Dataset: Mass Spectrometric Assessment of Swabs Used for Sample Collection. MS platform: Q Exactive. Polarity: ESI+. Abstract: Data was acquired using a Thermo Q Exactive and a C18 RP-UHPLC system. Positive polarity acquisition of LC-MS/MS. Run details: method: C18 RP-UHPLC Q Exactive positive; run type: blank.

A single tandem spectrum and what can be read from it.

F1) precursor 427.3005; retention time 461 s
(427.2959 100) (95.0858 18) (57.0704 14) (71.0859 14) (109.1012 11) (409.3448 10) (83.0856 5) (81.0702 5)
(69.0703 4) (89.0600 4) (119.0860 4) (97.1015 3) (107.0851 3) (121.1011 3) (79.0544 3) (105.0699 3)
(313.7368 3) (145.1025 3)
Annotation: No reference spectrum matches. Formula candidates: C31H39O+ (score 0.15, explains 81%). Small ions: 121.1011 C9H13+, 119.0860 C9H11+, 109.1012 C8H13+, 107.0851 C8H11+, 105.0699 C8H9+, 97.1015 C7H13+, 95.0858 C7H11+, 89.0600 C4H9O2+, 83.0856 C6H11+, 81.0702 C6H9+, 79.0544 C6H7+, 71.0859 C5H11+, 69.0703 C5H9+, 57.0704 C4H9+. Possible markers: 89.0600 (polyethylene glycol unit).
